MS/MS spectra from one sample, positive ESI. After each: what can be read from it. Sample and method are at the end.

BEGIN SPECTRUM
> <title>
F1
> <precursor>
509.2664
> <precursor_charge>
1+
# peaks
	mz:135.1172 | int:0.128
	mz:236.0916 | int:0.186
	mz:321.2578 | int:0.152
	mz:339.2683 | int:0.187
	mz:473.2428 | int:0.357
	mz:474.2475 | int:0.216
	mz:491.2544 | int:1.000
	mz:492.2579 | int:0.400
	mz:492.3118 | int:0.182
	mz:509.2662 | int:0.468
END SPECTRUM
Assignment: By mass alone: 135.1172 C10H15+. Retention time: 5.2 min.

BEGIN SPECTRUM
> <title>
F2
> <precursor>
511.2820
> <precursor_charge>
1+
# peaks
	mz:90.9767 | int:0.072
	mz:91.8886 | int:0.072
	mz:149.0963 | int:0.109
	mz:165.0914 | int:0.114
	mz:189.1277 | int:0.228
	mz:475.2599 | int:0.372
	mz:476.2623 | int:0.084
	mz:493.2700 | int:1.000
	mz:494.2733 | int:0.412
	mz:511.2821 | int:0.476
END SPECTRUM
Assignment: Best ion formula, uncertain: C29H39N2O6+. Retention time: 5.4 min.
Ranked candidates for C29H38N2O6 [M+H]+: 30% Maltophilin, CCC1CC2CC3C4CC=CC(=O)NCCC(O)C5NC(=O)C(=C(O)C=CC4CC(=O)C3C2C1C)C5=O; 70% not listed
Assigned peaks: 149.0963 = C10H13O+; 165.0914 = C10H13O2+; 189.1277 = C13H17O+; 475.2599 = C29H35N2O4+; 493.2700 = C29H37N2O5+; 511.2821 = precursor

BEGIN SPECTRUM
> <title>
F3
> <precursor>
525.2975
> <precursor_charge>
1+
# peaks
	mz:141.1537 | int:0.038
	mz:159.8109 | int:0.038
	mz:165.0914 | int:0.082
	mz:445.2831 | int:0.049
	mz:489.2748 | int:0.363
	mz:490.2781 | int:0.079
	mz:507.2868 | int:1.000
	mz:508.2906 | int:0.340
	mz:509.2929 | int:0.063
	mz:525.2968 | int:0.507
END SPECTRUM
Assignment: Mass differences fit H2O to 507.2868. By mass alone: 165.0914 C10H13O2+. Retention time: 5.7 min.

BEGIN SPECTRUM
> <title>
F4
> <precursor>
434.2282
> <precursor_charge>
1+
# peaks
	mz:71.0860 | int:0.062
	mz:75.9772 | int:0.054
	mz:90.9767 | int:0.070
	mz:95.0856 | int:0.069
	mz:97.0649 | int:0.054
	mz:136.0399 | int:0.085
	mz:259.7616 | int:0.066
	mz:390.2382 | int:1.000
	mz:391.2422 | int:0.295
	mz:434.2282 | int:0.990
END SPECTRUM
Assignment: Mass differences fit CO2 to 390.2382. By mass alone: 97.0649 C6H9O+, 95.0856 C7H11+, 71.0860 C5H11+. Formula candidates: C18H38NNaO7P+ 0.33. Retention time: 6.4 min.

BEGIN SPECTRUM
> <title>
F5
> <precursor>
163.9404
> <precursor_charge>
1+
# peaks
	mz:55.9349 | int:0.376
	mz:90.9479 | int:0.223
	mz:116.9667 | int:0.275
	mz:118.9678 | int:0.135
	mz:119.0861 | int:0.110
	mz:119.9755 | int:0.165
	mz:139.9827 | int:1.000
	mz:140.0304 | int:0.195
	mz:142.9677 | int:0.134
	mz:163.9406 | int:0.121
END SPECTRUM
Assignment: Likely inorganic or metal-containing ion. Retention time: 8.9 min.

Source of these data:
Organism or sample type: Homo sapiens
Acquired on: Q Exactive
Preparation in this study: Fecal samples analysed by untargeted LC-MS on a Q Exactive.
Material: feces
Clinical group: inflammatory bowel disease
Dataset: IBD Stool Samples Metabolomics
